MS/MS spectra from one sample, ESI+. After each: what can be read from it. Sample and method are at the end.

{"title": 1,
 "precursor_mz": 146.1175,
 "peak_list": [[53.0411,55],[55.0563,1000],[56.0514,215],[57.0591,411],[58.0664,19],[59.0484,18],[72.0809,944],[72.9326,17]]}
Composition C7H16NO2+; not identified further. Some main peaks are unassigned, so the spectrum may be mixed. RT = 167 s

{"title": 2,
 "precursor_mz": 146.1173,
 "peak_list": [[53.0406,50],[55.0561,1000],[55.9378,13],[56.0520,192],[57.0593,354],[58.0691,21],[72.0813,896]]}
Composition C7H16NO2+; not identified further. Some main peaks are unassigned, so the spectrum may be mixed. RT = 168 s

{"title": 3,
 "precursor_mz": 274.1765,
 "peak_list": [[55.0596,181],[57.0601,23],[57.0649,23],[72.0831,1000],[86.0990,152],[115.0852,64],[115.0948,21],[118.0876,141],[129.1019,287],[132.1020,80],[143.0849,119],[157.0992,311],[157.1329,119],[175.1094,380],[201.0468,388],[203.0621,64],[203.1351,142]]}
Best ion formula, uncertain: C12H24N3O4+. This scan alone may not settle the call. Some main peaks are unassigned, so the spectrum may be mixed. RT = 168 s

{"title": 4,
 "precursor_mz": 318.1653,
 "peak_list": [[68.0523,79],[84.0458,687],[85.0288,73,"C4H5O2+"],[86.0986,233],[96.0440,236,"C5H6NO+"],[102.0560,627,"C4H8NO2+"],[124.0409,182],[127.0847,76],[132.1016,174,"C6H14NO2+ loss of C7H10N2O4"],[141.0670,791,"C6H9N2O2+ loss of C7H15NO4"],[159.0760,1000,"C6H11N2O3+ loss of C7H13NO3"],[170.0350,59],[175.0949,74],[187.0737,353,"C10H9N3O+•"],[197.1236,158],[197.1360,174],[243.1310,202],[259.1296,91,"C11H19N2O5+ loss of C2H5NO"]]}
Best ion formula, uncertain: C13H24N3O6+. This scan alone may not settle the call. RT = 168 s.
Ranked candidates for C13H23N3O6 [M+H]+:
Gly-Glu-Leu, CC(C)CC(NC(=O)C(CCC(=O)O)NC(=O)CN)C(=O)O: 0.08
Ala-Asp-Ile, CCC(C)C(NC(=O)C(CC(=O)O)NC(=O)C(C)N)C(=O)O: 0.07
Glu-Gly-Ile, CCC(C)C(NC(=O)CNC(=O)C(N)CCC(=O)O)C(=O)O: 0.05
Gly-Glu-Ile, CCC(C)C(NC(=O)C(CCC(=O)O)NC(=O)CN)C(=O)O: 0.05
other: 0.75

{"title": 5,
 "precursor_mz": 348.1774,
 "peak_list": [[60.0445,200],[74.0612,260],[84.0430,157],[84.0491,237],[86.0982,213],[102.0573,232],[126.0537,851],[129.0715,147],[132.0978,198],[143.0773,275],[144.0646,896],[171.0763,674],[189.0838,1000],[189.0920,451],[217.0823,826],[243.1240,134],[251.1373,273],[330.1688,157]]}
Best ion formula, uncertain: C14H26N3O7+. This scan alone may not settle the call. RT = 170 s

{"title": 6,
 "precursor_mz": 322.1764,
 "peak_list": [[55.0565,24],[72.0830,191],[77.0409,32],[91.0541,23],[93.0718,26],[103.0554,126,"C8H7+"],[118.0613,30],[120.0817,1000,"C8H10N+"],[175.1119,75,"C12H15O+ loss of C4H9N3O3"],[219.1490,368,"C13H19N2O+ loss of C3H5NO3"],[247.1431,132],[322.1763,16,"precursor"]]}
[M+H]+ of C16H23N3O4; probably Phe-Val-Gly, CC(C)C(NC(=O)C(N)Cc1ccccc1)C(=O)NCC(=O)O or a near isomer. Class: Polypeptides. RT = 172 s.
Ranked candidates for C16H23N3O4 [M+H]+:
Phe-Val-Gly, CC(C)C(NC(=O)C(N)Cc1ccccc1)C(=O)NCC(=O)O: 0.71
other: 0.29

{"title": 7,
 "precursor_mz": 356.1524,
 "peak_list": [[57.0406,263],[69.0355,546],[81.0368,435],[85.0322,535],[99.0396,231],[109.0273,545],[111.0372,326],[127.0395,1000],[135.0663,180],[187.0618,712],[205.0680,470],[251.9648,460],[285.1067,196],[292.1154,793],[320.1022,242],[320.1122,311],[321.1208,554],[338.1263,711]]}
Low-mass fragments fit 127.0395 C6H7O3+. Formula: undetermined. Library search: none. RT = 172 s

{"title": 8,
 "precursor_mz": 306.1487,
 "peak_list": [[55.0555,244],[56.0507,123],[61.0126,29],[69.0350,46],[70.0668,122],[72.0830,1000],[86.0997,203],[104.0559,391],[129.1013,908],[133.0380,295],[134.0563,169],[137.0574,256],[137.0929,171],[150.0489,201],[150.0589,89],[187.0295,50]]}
Best ion formula, uncertain: C12H24N3O4S+. This scan alone may not settle the call. RT = 173 s

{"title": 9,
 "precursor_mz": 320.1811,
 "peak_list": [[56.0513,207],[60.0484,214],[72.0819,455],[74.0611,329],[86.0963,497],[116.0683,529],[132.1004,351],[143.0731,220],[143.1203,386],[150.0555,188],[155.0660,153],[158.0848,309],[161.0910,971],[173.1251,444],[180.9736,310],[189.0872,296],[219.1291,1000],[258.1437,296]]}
Best ion formula, uncertain: C13H26N3O6+. This spectrum alone may not be enough to confirm it. RT = 173 s

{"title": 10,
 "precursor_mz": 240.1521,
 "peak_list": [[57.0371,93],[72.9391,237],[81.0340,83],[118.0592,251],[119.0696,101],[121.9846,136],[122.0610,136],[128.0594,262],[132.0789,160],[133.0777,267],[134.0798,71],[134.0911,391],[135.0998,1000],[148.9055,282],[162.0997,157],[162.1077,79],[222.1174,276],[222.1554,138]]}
Formula: undetermined. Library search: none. RT = 174 s

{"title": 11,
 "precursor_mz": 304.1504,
 "peak_list": [[70.0315,813],[74.0258,273],[74.0598,525,"C3H8NO+"],[86.0971,993,"C5H12N+"],[99.0590,365],[100.0757,342,"C5H10NO+"],[111.1153,309],[127.0499,303,"C5H7N2O2+ loss of C7H15NO4"],[128.0363,276],[132.1014,952,"C6H14NO2+ loss of C6H8N2O4"],[143.1134,351],[143.1229,643],[145.0613,585,"C5H9N2O3+ loss of C7H13NO3"],[145.0961,1000],[173.0594,610,"C11H9O2+ loss of CH13N3O4"],[187.1425,267],[189.1266,470,"C11H15N3+•"],[240.1337,681,"C11H18N3O3+ loss of CH2O2 + H2O"]]}
Best ion formula, uncertain: C12H22N3O6+. RT = 174 s.
Ranked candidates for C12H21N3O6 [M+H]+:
Asp-Gly-Leu, CC(C)CC(NC(=O)CNC(=O)C(N)CC(=O)O)C(=O)O: 0.10
Asp-Gly-Ile, CCC(C)C(NC(=O)CNC(=O)C(N)CC(=O)O)C(=O)O: 0.09
Gly-Asp-Ile, CCC(C)C(NC(=O)C(CC(=O)O)NC(=O)CN)C(=O)O: 0.08
Gly-Asp-Leu, CC(C)CC(NC(=O)C(CC(=O)O)NC(=O)CN)C(=O)O: 0.06
Leu-Gly-Asp, CC(C)CC(N)C(=O)NCC(=O)NC(CC(=O)O)C(=O)O: 0.03
other: 0.64

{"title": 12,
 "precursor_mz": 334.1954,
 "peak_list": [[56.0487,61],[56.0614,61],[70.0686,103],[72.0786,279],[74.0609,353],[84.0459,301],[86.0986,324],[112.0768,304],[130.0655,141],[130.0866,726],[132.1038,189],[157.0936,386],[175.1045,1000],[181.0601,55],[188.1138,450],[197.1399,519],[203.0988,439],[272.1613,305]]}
Low-mass fragments fit 130.0866 C6H12NO2+, 130.0655 C9H8N+, 112.0768 C6H10NO+, 74.0609 C3H8NO+, 56.0487 C3H6N+. Formula: undetermined. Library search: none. RT = 174 s

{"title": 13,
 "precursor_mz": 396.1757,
 "peak_list": [[72.0834,441],[74.0283,48],[91.0532,87],[119.0498,56,"C8H7O+"],[123.0437,35],[128.0716,90,"C6H10NO2+"],[130.0885,27],[136.0770,289],[141.1035,173],[165.0503,162,"C4H9N2O5+"],[165.0618,56],[170.0737,103,"C12H10O+•"],[170.0848,46],[182.0847,202,"C12H10N2+•"],[187.1071,1000,"C8H15N2O3+"],[194.0373,44],[215.0994,277],[396.1757,71,"precursor"]]}
Tentatively Asp-Val-Tyr, CC(C)C(NC(=O)C(N)CC(=O)O)C(=O)NC(Cc1ccc(O)cc1)C(=O)O or a related isomer (C18H25N3O7, [M+H]+). RT = 175 s.
Ranked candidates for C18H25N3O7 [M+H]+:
Asp-Val-Tyr, CC(C)C(NC(=O)C(N)CC(=O)O)C(=O)NC(Cc1ccc(O)cc1)C(=O)O: 0.40
Val-Asp-Tyr, CC(C)C(N)C(=O)NC(CC(=O)O)C(=O)NC(Cc1ccc(O)cc1)C(=O)O: 0.03
other: 0.57

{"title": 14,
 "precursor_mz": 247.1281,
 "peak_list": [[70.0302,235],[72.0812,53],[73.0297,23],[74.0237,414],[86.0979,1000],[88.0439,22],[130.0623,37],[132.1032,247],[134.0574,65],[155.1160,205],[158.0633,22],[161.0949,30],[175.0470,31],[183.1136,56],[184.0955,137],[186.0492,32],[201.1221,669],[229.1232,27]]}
Composition C10H19N2O5+; not identified further. This scan alone may not settle the call. RT = 175 s

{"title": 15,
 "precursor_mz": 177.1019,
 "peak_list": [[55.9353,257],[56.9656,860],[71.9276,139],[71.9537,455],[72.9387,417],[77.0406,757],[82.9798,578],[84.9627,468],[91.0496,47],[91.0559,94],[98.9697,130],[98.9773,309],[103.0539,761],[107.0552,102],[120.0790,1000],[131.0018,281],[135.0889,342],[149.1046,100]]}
Best ion formula, uncertain: C10H13N2O+. This scan alone may not settle the call. Some main peaks are unassigned, so the spectrum may be mixed. RT = 179 s

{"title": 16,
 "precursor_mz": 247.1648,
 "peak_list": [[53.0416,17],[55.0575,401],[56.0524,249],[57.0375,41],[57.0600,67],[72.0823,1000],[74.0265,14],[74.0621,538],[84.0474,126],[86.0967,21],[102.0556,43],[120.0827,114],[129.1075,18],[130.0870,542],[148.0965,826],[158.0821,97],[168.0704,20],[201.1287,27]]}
Best ion formula, uncertain: C11H23N2O4+. This spectrum alone may not be enough to confirm it. RT = 179 s

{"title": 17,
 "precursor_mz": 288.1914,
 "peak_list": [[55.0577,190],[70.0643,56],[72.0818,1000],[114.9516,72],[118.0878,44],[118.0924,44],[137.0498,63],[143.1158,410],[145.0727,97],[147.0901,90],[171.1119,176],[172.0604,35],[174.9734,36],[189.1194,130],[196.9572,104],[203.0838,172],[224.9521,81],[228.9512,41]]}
Best ion formula, uncertain: C13H26N3O4+. This ion alone may not settle the call. RT = 179 s

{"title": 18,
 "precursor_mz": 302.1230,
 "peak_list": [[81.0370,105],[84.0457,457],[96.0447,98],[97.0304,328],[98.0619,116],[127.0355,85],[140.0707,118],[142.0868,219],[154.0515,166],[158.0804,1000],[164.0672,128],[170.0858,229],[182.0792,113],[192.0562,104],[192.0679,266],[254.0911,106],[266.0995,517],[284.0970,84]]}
Neutral losses: C6H10O5 to 140.0707. Low-mass fragments fit 142.0868 C7H12NO2+, 96.0447 C5H6NO+. Formula: undetermined. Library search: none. RT = 179 s

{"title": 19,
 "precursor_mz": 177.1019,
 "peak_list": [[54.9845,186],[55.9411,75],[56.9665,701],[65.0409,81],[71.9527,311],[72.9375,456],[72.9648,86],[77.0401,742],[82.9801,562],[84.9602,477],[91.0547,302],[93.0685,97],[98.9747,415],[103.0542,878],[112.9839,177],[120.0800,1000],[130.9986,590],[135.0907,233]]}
Best ion formula, uncertain: C10H13N2O+. This scan alone may not settle the call. Some main peaks are unassigned, so the spectrum may be mixed. RT = 180 s

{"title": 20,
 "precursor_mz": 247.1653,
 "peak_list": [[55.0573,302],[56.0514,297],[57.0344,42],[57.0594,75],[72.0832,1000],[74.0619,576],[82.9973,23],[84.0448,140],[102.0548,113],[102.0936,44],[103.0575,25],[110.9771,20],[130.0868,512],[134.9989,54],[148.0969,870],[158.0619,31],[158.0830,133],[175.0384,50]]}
Low-mass fragments fit 148.0969 C6H14NO3+, 130.0868 C6H12NO2+, 102.0548 C4H8NO2+, 84.0448 C4H6NO+. Formula: undetermined. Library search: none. RT = 180 s

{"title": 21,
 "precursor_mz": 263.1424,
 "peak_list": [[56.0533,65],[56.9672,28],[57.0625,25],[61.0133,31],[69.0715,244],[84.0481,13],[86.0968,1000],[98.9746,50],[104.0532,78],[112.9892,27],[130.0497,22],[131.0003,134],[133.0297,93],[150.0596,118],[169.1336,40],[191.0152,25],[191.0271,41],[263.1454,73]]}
Low-mass fragments fit 86.0968 C5H12N+. Tentative formulas, best first: C11H23N2O3S+ 0.09. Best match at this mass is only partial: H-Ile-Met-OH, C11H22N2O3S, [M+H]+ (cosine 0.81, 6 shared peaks). RT = 180 s

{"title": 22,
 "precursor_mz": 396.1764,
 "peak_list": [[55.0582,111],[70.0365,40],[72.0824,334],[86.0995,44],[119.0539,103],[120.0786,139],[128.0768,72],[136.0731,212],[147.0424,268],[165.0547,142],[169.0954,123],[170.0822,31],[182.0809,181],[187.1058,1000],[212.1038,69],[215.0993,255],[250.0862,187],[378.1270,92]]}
Best ion formula, uncertain: C18H26N3O7+. This spectrum alone may not be enough to confirm it. Some main peaks are unassigned, so the spectrum may be mixed. RT = 180 s

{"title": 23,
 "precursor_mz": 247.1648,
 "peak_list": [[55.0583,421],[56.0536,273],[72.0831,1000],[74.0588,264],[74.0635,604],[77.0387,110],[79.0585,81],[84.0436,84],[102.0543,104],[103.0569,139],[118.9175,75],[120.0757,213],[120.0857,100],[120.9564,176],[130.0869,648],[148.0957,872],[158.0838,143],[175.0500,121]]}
Low-mass fragments fit 130.0869 C6H12NO2+, 102.0543 C4H8NO2+. Formula: undetermined. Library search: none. RT = 181 s

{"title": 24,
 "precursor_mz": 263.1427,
 "peak_list": [[56.0522,44],[56.9716,21],[57.0632,27],[58.0674,25],[61.0146,32],[69.0707,224,"C5H9+ loss of C6H14N2O3S"],[82.9822,23],[86.0974,1000,"C5H12N+ loss of C6H11NO3S"],[98.9773,32],[104.0533,53,"C4H10NS+ loss of C7H13NO3"],[131.0008,50],[133.0294,111,"C8H5O2+ loss of C3H18N2OS"],[135.0236,22],[150.0567,136],[152.0480,29],[169.1365,29],[172.1203,23],[217.0971,20]]}
Likely formula C11H22N2O3S ([M+H]+, ion C11H23N2O3S+). Class: Carboxylic acids and derivatives. RT = 181 s.
Ranked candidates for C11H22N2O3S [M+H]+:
Leu-met, CSCCC(NC(=O)C(N)CC(C)C)C(=O)O: 0.17
H-Ile-Met-OH, CCC(C)C(N)C(=O)NC(CCSC)C(=O)O: 0.07
other: 0.76

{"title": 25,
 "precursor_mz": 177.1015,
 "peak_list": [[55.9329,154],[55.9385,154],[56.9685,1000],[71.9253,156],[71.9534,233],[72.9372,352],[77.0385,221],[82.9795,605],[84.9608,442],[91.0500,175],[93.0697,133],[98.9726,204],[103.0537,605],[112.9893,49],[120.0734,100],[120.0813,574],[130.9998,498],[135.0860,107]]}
Best ion formula, uncertain: C10H13N2O+. This scan alone may not settle the call. Some main peaks are unassigned, so the spectrum may be mixed. RT = 182 s

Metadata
Source given for the study: vinegar
MS platform: Agilent 5977B,  TripleTOF5600
This injection: material: commercial vinegar
Dataset: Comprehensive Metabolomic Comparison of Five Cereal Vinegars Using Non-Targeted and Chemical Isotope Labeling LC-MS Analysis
Keywords: GC-MS, LC-MS
MassIVE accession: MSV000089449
